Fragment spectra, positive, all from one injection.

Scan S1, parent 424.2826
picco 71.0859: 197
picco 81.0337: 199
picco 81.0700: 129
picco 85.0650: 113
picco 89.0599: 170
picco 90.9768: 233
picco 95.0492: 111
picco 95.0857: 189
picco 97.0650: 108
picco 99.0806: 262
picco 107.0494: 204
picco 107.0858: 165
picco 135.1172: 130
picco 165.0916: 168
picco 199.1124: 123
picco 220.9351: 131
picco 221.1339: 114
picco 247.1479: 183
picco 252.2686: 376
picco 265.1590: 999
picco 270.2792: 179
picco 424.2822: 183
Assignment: Likely formula C20H42NO6P ([M+H]+, ion C20H43NO6P+). Class: Glycerophospholipids. This scan alone may not settle the call. (p = 0.81). Retention 5.1 min.
Assigned peaks: 71.0859 C5H11+ | 81.0337 C5H5O+ | 81.0700 C6H9+ | 85.0650 C5H9O+ | 89.0599 C4H9O2+ | 95.0492 C6H7O+ | 95.0857 C7H11+ | 97.0650 C6H9O+ | 99.0806 C6H11O+ | 107.0494 C7H7O+ | 107.0858 C8H11+ | 135.1172 C10H15+ | 165.0916 C10H13O2+ | 199.1124 C14H15O+ | 221.1339 C17H17+ | 252.2686 C17H34N+ (C3H9O6P lost) | 270.2792 C17H36NO+ (C3H7O5P lost) | 424.2822 C20H43NO6P+ precursor

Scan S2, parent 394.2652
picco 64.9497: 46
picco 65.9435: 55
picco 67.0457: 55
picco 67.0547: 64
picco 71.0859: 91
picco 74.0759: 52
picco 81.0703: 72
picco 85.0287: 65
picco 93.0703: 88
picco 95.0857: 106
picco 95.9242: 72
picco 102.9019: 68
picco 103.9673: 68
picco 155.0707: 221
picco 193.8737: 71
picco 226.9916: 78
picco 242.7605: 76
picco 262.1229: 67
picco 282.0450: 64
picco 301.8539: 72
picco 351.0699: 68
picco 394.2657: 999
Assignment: Best ion formula, uncertain: C21H38NaO5+. What was isolated is the M+1 isotope of that ion. Retention 5.0 min.

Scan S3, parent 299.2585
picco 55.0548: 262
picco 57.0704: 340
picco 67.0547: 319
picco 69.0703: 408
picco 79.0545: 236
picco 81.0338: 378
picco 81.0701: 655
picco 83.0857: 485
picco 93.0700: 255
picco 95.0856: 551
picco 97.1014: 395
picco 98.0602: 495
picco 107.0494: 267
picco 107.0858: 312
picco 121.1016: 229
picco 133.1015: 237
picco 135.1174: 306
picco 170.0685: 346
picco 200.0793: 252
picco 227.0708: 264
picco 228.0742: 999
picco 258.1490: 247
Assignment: Ion formula C18H35O3+; adduct and structure open. (p = 0.99). Retention 4.6 min.
Candidates for C18H34O3 [M+H]+, with the chance of each: FA 18:1+1O, CCCCCCCCC1OC1CCCCCCCC(=O)O, p=0.10 | 10-Oxooctadecanoic acid, CCCCCCCCC(=O)CCCCCCCCC(=O)O, p=0.05 | other, p=0.85
Assigned peaks: 55.0548 C4H7+ | 57.0704 C4H9+ | 67.0547 C5H7+ | 69.0703 C5H9+ | 79.0545 C6H7+ | 81.0338 C5H5O+ | 81.0701 C6H9+ | 83.0857 C6H11+ | 93.0700 C7H9+ | 95.0856 C7H11+ | 97.1014 C7H13+ | 107.0494 C7H7O+ (C11H28O2 lost) | 107.0858 C8H11+ (C10H24O3 lost) | 121.1016 C9H13+ (C9H22O3 lost) | 133.1015 C10H13+ (C8H22O3 lost) | 135.1174 C10H15+ (C8H20O3 lost)

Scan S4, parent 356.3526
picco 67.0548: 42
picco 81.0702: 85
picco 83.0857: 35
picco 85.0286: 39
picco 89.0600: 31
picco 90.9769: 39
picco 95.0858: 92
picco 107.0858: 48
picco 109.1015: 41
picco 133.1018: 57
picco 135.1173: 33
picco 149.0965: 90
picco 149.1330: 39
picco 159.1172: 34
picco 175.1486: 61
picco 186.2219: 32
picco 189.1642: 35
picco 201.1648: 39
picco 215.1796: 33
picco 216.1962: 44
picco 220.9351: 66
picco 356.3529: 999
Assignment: Best ion formula, uncertain: C22H46NO2+. (p = 0.78). Retention 4.9 min.
Assigned peaks: 67.0548 C5H7+ | 81.0702 C6H9+ | 83.0857 C6H11+ | 85.0286 C4H5O2+ | 95.0858 C7H11+ | 107.0858 C8H11+ | 109.1015 C8H13+ | 133.1018 C10H13+ | 135.1173 C10H15+ | 149.1330 C11H17+ | 175.1486 C13H19+ (C9H27NO2 lost) | 186.2219 C12H28N+ (C10H18O2 lost) | 189.1642 C14H21+ (C8H25NO2 lost) | 216.1962 C12H26NO2+ (C10H20 lost) | 356.3529 C22H46NO2+ precursor

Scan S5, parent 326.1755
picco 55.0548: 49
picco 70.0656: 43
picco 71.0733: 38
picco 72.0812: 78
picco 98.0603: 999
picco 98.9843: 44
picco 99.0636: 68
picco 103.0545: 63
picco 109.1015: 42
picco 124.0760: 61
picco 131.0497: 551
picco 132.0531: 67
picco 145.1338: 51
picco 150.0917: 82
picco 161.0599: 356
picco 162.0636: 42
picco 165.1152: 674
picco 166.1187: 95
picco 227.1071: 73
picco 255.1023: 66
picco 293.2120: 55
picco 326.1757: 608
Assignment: [M+H]+ of C20H23NO3, probably O=C(C=CC=CCCC=Cc1ccc2c(c1)OCO2)N1CCCC1. Class: Benzodioxoles. (p = 0.71). Retention 5.1 min.
Candidates for C20H23NO3 [M+H]+, with the chance of each: O=C(C=CC=CCCC=Cc1ccc2c(c1)OCO2)N1CCCC1, p=0.71 | other, p=0.29
Assigned peaks: 55.0548 C4H7+ | 70.0656 C4H8N+ pyrrolinium (proline/pyrrolidine immonium) | 72.0812 C4H10N+ (piece *N1CCCC1) | 98.0603 C5H8NO+ (piece *C(=O)N1CCCC1) | 103.0545 C8H7+ | 109.1015 C8H13+ | 124.0760 C7H10NO+ (piece *C=CC(=O)N1CCCC1) | 131.0497 C9H7O+ (C11H17NO2 lost) | 150.0917 C9H12NO+ (piece *C=CC=CC(=O)N1CCCC1) | 161.0599 C10H9O2+ (piece *CC=Cc1ccc2c(c1)OCO2) | 165.1152 C10H15NO+• | 227.1071 C15H15O2+ (piece *C=CC=CCCC=Cc1ccc2c(c1)OCO2) | 255.1023 C16H15O3+ (piece *C(=O)C=CC=CCCC=Cc1ccc2c(c1)OCO2) | 326.1757 C20H24NO3+ precursor

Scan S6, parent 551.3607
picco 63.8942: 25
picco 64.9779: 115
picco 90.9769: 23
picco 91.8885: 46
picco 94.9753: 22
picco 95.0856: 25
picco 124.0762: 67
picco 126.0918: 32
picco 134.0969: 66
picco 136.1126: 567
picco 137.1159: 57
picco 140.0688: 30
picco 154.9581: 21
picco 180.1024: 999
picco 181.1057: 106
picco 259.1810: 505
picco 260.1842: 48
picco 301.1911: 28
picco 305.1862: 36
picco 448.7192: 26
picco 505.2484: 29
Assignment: By mass alone: 136.1126 C9H14N+, 134.0969 C9H12N+, 124.0762 C7H10NO+. Retention 4.9 min.

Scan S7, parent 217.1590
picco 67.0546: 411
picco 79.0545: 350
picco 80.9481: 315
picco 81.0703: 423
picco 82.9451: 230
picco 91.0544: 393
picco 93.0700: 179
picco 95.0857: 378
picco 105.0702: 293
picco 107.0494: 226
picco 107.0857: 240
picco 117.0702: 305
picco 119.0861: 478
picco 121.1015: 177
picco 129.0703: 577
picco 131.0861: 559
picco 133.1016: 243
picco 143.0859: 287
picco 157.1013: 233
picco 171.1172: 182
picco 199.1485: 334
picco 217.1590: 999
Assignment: [M+H-H2O]+ of C15H22O2; best candidate, uncertain: 9-phenyl nonanoic acid, O=C(O)CCCCCCCCc1ccccc1. (p = 0.64). Retention 4.5 min.
Candidates for C15H22O2 [M+H-H2O]+, with the chance of each: 9-phenyl nonanoic acid, O=C(O)CCCCCCCCc1ccccc1, p=0.64 | other, p=0.36
Assigned peaks: 67.0546 C5H7+ (C10H14O lost) | 79.0545 C6H7+ (C9H14O lost) | 81.0703 C6H9+ (C9H12O lost) | 91.0544 C7H7+ (C8H14O lost) | 93.0700 C7H9+ (C8H12O lost) | 95.0857 C7H11+ (C8H10O lost) | 105.0702 C8H9+ (C7H12O lost) | 107.0494 C7H7O+ (C8H14 lost) | 107.0857 C8H11+ (C7H10O lost) | 117.0702 C9H9+ (C6H12O lost) | 119.0861 C9H11+ (C6H10O lost) | 121.1015 C9H13+ (C6H8O lost) | 129.0703 C10H9+ (C5H12O lost) | 131.0861 C10H11+ (C5H10O lost) | 133.1016 C10H13+ (C5H8O lost) | 143.0859 C11H11+ (C4H10O lost) | 157.1013 C12H13+ (C3H8O lost) | 171.1172 C13H15+ (C2H6O lost) | 199.1485 C15H19+ (H2O lost) | 217.1590 C15H21O+ precursor

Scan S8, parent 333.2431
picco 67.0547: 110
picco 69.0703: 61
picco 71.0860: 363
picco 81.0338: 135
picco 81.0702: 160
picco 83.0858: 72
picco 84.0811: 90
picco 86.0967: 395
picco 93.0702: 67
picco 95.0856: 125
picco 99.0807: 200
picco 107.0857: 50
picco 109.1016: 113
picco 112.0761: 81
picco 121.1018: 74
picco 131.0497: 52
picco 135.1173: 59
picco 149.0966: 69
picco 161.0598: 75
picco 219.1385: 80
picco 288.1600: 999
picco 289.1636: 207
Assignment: By mass alone: 149.0966 C10H13O+, 135.1173 C10H15+, 121.1018 C9H13+, 112.0761 C6H10NO+, 109.1016 C8H13+, 99.0807 C6H11O+, 95.0856 C7H11+, 93.0702 C7H9+, 86.0967 C5H12N+, 84.0811 C5H10N+, 83.0858 C6H11+, 81.0702 C6H9+, 81.0338 C5H5O+, 71.0860 C5H11+, 69.0703 C5H9+, 67.0547 C5H7+. Retention 4.6 min.

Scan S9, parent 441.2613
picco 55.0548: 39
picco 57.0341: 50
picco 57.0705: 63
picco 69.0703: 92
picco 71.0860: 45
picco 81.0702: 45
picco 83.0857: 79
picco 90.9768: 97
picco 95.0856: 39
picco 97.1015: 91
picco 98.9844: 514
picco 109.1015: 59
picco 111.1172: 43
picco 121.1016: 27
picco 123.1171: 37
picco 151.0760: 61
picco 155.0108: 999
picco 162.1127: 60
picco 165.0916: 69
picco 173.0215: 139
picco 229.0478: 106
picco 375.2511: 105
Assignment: Tentatively the lipid LPG O-14:1 (C20H41O8P, [M+H]+). (p = 0.62). Retention 5.1 min.
Assigned peaks: 57.0341 C3H5O+ | 57.0705 C4H9+ | 69.0703 C5H9+ | 71.0860 C5H11+ | 81.0702 C6H9+ | 83.0857 C6H11+ | 97.1015 C7H13+ | 98.9844 H4O4P+ | 109.1015 C8H13+ | 111.1172 C8H15+ | 151.0760 C9H11O2+ | 155.0108 C3H8O5P+ | 165.0916 C10H13O2+ | 173.0215 C3H10O6P+ | 229.0478 C6H14O7P+

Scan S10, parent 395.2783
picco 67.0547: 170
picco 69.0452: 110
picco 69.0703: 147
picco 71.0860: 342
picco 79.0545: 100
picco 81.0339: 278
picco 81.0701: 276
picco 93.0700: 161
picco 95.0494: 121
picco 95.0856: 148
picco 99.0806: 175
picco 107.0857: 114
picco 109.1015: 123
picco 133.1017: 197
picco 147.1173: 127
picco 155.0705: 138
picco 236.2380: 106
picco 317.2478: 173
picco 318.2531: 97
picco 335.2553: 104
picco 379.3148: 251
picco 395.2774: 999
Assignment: By mass alone: 155.0705 C8H11O3+, 147.1173 C11H15+, 133.1017 C10H13+, 109.1015 C8H13+, 107.0857 C8H11+, 99.0806 C6H11O+, 95.0856 C7H11+, 95.0494 C6H7O+, 93.0700 C7H9+, 81.0701 C6H9+, 81.0339 C5H5O+, 79.0545 C6H7+, 71.0860 C5H11+, 69.0703 C5H9+, 69.0452 C3H5N2+, 67.0547 C5H7+. Formula candidates: C23H39O5+ 0.14. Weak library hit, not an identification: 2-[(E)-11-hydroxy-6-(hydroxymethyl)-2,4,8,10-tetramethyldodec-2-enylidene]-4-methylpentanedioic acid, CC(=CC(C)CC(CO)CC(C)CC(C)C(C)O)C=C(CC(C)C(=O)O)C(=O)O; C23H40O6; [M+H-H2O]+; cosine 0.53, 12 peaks. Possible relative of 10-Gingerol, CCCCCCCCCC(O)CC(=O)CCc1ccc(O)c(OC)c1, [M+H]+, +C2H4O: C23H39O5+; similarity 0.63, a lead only. Retention 4.9 min.

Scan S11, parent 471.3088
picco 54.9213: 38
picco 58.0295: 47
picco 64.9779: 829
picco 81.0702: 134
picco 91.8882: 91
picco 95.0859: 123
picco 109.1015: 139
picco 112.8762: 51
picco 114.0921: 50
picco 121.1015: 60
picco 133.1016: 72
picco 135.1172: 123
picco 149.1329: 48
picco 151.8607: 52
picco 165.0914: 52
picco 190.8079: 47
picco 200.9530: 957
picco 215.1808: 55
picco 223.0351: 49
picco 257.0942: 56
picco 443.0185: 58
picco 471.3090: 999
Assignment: Ion formula C27H44NaO5+; adduct and structure open. This ion alone may not settle the call. Some main peaks are unassigned, so the spectrum may be mixed. Retention 4.7 min.

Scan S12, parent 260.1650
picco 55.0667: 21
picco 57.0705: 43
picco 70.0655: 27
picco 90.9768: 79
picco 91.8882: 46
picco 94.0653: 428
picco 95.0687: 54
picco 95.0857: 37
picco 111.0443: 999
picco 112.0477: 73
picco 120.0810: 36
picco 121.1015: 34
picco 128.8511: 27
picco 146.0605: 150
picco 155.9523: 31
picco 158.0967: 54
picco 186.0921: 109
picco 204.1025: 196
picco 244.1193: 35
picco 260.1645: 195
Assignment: Likely formula C16H21NO2 ([M+H]+, ion C16H22NO2+). (p = 0.86). Retention 5.2 min.
Assigned peaks: 57.0705 C4H9+ | 94.0653 C6H8N+ (C10H14O2 lost) | 111.0443 C6H7O2+ (C10H15N lost) | 146.0605 C9H8NO+ (C7H14O lost) | 158.0967 C11H12N+ (C5H10O2 lost) | 186.0921 C12H12NO+ (C4H10O lost) | 204.1025 C12H14NO2+ (C4H8 lost) | 260.1645 C16H22NO2+ precursor

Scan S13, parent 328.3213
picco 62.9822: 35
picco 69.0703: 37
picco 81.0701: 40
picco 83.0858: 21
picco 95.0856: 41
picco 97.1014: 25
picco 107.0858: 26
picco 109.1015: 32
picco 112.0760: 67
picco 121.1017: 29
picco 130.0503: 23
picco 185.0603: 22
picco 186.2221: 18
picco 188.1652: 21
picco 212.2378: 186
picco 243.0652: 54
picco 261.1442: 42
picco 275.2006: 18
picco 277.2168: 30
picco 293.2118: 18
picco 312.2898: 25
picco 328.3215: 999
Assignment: Likely formula C20H42NO2 ([M]+, ion C20H42NO2+). (p = 0.77). Retention 4.5 min.
Assigned peaks: 69.0703 C5H9+ | 81.0701 C6H9+ | 83.0858 C6H11+ | 95.0856 C7H11+ | 97.1014 C7H13+ | 107.0858 C8H11+ | 109.1015 C8H13+ | 112.0760 C6H10NO+ | 121.1017 C9H13+ | 186.2221 C12H28N+ (C8H14O2 lost) | 188.1652 C10H22NO2+ (C10H20 lost) | 212.2378 C14H30N+ (C6H12O2 lost) | 312.2898 C19H38NO2+ (CH4 lost) | 328.3215 C20H42NO2+ precursor

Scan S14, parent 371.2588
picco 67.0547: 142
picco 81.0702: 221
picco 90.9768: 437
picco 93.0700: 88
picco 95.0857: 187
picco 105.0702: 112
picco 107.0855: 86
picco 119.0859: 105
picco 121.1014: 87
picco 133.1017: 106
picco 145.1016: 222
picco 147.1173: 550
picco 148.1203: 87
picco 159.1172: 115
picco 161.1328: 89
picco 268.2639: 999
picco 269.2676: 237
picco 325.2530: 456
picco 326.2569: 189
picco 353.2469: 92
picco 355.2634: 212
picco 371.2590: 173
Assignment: Ion formula C24H35O3+; adduct and structure open. (p = 1.00). Retention 4.8 min.
Candidates for C24H36O4 [M+H-H2O]+, with the chance of each: 3,12-Diketocholanic acid, CC(CCC(=O)O)C1CCC2C3CCC4CC(=O)CCC4(C)C3CC(=O)C12C, p=0.42 | other, p=0.58
Assigned peaks: 67.0547 C5H7+ | 81.0702 C6H9+ | 93.0700 C7H9+ | 95.0857 C7H11+ | 105.0702 C8H9+ | 107.0855 C8H11+ | 119.0859 C9H11+ | 121.1014 C9H13+ | 133.1017 C10H13+ | 145.1016 C11H13+ | 147.1173 C11H15+ | 159.1172 C12H15+ | 161.1328 C12H17+ | 325.2530 C23H33O+ (CH2O2 lost) | 371.2590 C24H35O3+ precursor

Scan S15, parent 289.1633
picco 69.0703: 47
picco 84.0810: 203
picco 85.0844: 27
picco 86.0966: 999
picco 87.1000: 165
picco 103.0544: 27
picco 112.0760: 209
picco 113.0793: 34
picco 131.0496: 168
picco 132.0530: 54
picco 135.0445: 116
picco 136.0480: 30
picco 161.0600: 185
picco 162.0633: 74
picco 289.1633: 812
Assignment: By mass alone: 112.0760 C6H10NO+, 86.0966 C5H12N+, 84.0810 C5H10N+. Retention 4.6 min.

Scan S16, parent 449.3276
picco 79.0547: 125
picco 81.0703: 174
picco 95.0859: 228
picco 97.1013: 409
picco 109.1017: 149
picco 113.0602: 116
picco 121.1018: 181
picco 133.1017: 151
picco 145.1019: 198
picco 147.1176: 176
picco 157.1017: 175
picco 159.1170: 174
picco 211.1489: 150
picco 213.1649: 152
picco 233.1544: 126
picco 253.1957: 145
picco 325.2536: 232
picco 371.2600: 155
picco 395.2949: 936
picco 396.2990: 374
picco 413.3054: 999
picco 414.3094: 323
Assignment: Formula candidates: C27H45O5+ 0.70. Under C27H45O5+: assigned ions: 413.3054 C27H41O3+, 395.2949 C27H39O2+, 371.2600 C24H35O3+, 233.1544 C15H21O2+, 213.1649 C16H21+, 211.1489 C16H19+, 159.1170 C12H15+, 157.1017 C12H13+, 147.1176 C11H15+, 145.1019 C11H13+, 133.1017 C10H13+, 121.1018 C9H13+, 113.0602 C6H9O2+, 109.1017 C8H13+, 97.1013 C7H13+, 95.0859 C7H11+, 81.0703 C6H9+, 79.0547 C6H7+. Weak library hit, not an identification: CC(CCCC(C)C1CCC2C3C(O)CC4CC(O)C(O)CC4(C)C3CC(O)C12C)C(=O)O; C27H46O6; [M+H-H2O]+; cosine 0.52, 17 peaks. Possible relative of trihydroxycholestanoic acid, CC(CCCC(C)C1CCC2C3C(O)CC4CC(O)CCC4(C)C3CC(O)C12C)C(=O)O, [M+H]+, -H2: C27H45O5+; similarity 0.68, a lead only. Retention 4.7 min.

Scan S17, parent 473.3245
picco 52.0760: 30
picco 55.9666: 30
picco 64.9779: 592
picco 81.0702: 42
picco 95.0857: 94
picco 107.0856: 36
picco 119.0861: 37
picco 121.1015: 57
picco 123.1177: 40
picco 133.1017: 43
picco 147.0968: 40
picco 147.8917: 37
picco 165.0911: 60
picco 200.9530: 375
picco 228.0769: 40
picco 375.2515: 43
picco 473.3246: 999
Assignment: Ion formula C27H46NaO5+; adduct and structure open. This ion alone may not settle the call. Retention 5.0 min.

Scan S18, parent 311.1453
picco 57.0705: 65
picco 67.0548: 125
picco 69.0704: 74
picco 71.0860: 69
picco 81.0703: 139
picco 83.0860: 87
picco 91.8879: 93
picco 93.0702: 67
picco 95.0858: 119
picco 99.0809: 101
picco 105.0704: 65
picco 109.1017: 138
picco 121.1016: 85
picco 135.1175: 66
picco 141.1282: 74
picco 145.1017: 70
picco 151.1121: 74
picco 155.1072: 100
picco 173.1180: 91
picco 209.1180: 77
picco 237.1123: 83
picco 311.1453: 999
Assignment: By mass alone: 173.1180 C9H17O3+, 155.1072 C9H15O2+, 151.1121 C10H15O+, 145.1017 C11H13+, 141.1282 C9H17O+, 135.1175 C10H15+, 121.1016 C9H13+, 109.1017 C8H13+, 105.0704 C8H9+, 99.0809 C6H11O+, 95.0858 C7H11+, 93.0702 C7H9+, 83.0860 C6H11+, 81.0703 C6H9+, 71.0860 C5H11+, 69.0704 C5H9+, 67.0548 C5H7+, 57.0705 C4H9+. Retention 4.6 min.

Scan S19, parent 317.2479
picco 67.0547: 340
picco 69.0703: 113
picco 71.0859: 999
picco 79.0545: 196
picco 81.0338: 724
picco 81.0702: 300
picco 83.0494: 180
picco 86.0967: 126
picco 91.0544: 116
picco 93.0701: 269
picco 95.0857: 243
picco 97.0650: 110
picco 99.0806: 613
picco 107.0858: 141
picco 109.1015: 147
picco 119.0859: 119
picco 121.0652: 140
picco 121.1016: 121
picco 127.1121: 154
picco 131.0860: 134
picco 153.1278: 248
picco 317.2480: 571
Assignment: By mass alone: 153.1278 C10H17O+, 131.0860 C10H11+, 127.1121 C8H15O+, 121.1016 C9H13+, 121.0652 C8H9O+, 119.0859 C9H11+, 109.1015 C8H13+, 107.0858 C8H11+, 99.0806 C6H11O+, 97.0650 C6H9O+, 95.0857 C7H11+, 93.0701 C7H9+, 91.0544 C7H7+, 86.0967 C5H12N+, 83.0494 C5H7O+, 81.0702 C6H9+, 81.0338 C5H5O+, 79.0545 C6H7+, 71.0859 C5H11+, 69.0703 C5H9+, 67.0547 C5H7+. Retention 5.1 min.

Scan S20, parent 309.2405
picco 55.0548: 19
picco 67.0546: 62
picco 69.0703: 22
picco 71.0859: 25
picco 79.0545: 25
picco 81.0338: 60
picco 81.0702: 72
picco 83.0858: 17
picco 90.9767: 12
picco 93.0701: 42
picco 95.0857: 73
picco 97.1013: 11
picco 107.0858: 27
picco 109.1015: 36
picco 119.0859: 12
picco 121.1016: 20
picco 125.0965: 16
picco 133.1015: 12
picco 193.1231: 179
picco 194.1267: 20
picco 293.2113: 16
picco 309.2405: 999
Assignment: Best ion formula, uncertain: C17H34NaO3+. (p = 0.66). Retention 5.3 min.
Assigned peaks: 55.0548 C4H7+ | 67.0546 C5H7+ | 69.0703 C5H9+ | 71.0859 C5H11+ | 79.0545 C6H7+ | 81.0338 C5H5O+ | 81.0702 C6H9+ | 83.0858 C6H11+ | 93.0701 C7H9+ | 95.0857 C7H11+ | 97.1013 C7H13+ | 107.0858 C8H11+ | 109.1015 C8H13+ | 119.0859 C9H11+ (C8H23NaO3 lost) | 121.1016 C9H13+ (C8H21NaO3 lost) | 125.0965 C8H13O+ (C9H21NaO2 lost) | 133.1015 C10H13+ (C7H21NaO3 lost) | 309.2405 C17H34NaO3+ precursor

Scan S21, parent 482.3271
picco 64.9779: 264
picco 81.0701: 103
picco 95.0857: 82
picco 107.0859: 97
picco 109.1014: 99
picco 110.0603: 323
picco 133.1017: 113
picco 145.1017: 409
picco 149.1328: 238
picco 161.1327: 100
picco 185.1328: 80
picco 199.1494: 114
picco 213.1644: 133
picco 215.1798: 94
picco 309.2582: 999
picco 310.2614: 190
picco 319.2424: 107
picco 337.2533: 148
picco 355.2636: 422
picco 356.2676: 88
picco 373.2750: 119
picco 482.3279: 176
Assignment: Likely formula C30H43NO4 ([M+H]+, ion C30H44NO4+). Class: Steroids and steroid derivatives. (p = 0.75). Retention 5.3 min.
Candidates for C30H43NO4 [M+H]+, with the chance of each: CC(CCC(=O)Nc1ccccc1O)C1CCC2C3CCC4CC(O)CCC4(C)C3CC(=O)C12C (in silico), p=0.07 | CC(CCC(=O)Nc1ccc(O)cc1)C1CCC2C3CCC4CC(O)CCC4(C)C3CC(=O)C12C (in silico), p=0.06 | other, p=0.87
Assigned peaks: 81.0701 C6H9+ | 95.0857 C7H11+ | 107.0859 C8H11+ | 109.1014 C8H13+ | 110.0603 C6H8NO+ | 133.1017 C10H13+ | 145.1017 C11H13+ | 149.1328 C11H17+ | 161.1327 C12H17+ | 185.1328 C14H17+ | 199.1494 C15H19+ | 213.1644 C16H21+ | 215.1798 C16H23+ | 309.2582 C23H33+ (C7H11NO4 lost) | 319.2424 C24H31+ (C6H13NO4 lost) | 337.2533 C24H33O+ (C6H11NO3 lost) | 355.2636 C24H35O2+ (C6H9NO2 lost) | 373.2750 C24H37O3+ (C6H7NO lost) | 482.3279 C30H44NO4+ precursor

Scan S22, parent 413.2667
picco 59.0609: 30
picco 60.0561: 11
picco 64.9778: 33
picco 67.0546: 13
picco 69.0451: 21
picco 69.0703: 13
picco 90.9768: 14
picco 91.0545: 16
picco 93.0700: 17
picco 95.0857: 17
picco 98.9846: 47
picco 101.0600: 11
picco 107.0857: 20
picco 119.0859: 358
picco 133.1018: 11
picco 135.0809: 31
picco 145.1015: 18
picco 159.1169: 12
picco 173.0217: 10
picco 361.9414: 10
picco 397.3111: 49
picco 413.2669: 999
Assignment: [M+Na]+ of C24H38O4; a weak lead is 7alpha-hydroxy-3-oxo-5beta-cholan-24-oate, CC(CCC(=O)O)C1CCC2C3C(O)CC4CC(=O)CCC4(C)C3CCC12C or something close to it. (p = 0.60). Retention 5.0 min.
Candidates for C24H38O4 [M+Na]+, with the chance of each: 7alpha-hydroxy-3-oxo-5beta-cholan-24-oate, CC(CCC(=O)O)C1CCC2C3C(O)CC4CC(=O)CCC4(C)C3CCC12C, p=0.42 | 12alpha-hydroxy-3-oxo-5beta-cholan-24-oate, CC(CCC(=O)O)C1CCC2C3CCC4CC(=O)CCC4(C)C3CC(O)C12C, p=0.07 | CC(CCC(=O)O)C1CCC2C3CC(=O)C4CC(O)CCC4(C)C3CCC12C, p=0.06 | other, p=0.45
Assigned peaks: 91.0545 C7H7+ | 93.0700 C7H9+ | 95.0857 C7H11+ | 107.0857 C8H11+ | 119.0859 C9H11+ | 135.0809 C9H11O+ | 145.1015 C11H13+ | 413.2669 C24H38NaO4+ precursor

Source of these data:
Source: Homo sapiens
Acquired on: Q Exactive
Preparation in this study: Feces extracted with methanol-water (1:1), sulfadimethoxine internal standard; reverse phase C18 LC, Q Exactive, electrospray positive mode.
This injection: treatment: omnivore diet; method: Q Exactive, C18 reverse phase, positive mode; material form: aqueous; extract: methanol-water (1:1); material: feces
Project: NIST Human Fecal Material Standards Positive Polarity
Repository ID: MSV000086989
